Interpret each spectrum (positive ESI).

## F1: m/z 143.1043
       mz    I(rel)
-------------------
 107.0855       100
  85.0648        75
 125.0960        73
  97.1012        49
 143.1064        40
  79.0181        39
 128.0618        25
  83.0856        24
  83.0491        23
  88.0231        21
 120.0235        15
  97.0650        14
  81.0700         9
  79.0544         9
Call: C8H15O2+; most likely C8H14O2 as [M+H]+. No structure assigned. RT = 206 s

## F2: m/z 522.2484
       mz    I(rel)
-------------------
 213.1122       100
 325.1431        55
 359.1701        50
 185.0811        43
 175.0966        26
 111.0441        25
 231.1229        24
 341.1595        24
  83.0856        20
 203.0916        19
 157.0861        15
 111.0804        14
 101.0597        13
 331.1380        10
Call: Ranked ion formulas (unconfirmed): C22H40N3O9S+ (score 0.09, explains 100%). By mass alone: 157.0861 C8H13O3+, 111.0804 C7H11O+, 111.0441 C6H7O2+, 101.0597 C5H9O2+, 83.0856 C6H11+. RT = 241 s

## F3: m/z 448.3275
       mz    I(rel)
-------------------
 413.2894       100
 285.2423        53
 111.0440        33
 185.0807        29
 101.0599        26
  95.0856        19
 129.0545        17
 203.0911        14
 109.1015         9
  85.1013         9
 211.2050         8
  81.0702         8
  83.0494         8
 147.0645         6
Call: Ranked ion formulas (unconfirmed): C23H46NO7+ (score 0.71, explains 87%). Mass differences fit H2O + NH3 to 413.2894. By mass alone: 129.0545 C6H9O3+, 111.0440 C6H7O2+, 109.1015 C8H13+, 101.0599 C5H9O2+, 95.0856 C7H11+. RT = 407 s

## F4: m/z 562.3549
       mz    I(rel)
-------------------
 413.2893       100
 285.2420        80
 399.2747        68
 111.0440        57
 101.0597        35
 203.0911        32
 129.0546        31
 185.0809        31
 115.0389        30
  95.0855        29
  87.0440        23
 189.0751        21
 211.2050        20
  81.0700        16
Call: By mass alone: 129.0546 C6H9O3+, 115.0389 C5H7O3+, 111.0440 C6H7O2+, 101.0597 C5H9O2+, 95.0855 C7H11+. RT = 412 s

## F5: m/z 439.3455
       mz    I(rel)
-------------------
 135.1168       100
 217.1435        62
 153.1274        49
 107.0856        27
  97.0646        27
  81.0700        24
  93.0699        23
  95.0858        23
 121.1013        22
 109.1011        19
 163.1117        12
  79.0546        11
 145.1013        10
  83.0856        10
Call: By mass alone: 153.1274 C10H17O+, 135.1168 C10H15+, 107.0856 C8H11+, 97.0646 C6H9O+, 81.0700 C6H9+. RT = 423 s

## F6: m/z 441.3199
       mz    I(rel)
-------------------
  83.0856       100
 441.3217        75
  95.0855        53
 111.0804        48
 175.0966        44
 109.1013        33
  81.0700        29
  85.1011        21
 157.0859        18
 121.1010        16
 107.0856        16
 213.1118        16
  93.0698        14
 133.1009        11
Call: Ranked ion formulas (unconfirmed): C25H45O6+ (score 0.51, explains 100%). The first would be C25H44O6 as [M+H]+. By mass alone: 111.0804 C7H11O+, 109.1013 C8H13+, 95.0855 C7H11+, 83.0856 C6H11+, 81.0700 C6H9+. RT = 425 s

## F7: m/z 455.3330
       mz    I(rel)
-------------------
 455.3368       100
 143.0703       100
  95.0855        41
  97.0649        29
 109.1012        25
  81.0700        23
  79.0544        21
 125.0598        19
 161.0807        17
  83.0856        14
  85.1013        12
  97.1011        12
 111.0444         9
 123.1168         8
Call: Best ion formula, uncertain: C24H48NaO6+. Another ion of the same compound would help confirm this. RT = 449 s

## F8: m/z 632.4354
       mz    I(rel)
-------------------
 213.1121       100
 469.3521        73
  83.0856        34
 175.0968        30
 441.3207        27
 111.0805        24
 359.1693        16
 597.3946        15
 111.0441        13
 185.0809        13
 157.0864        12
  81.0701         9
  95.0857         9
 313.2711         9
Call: Best ion formula, uncertain: C33H62NO10+. RT = 457 s

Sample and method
Source given for the study: Homo sapiens
MS platform: Q Exactive
This injection: setting: house; material: surface swab; extract: ethanol
Project: Homechem LCMS data
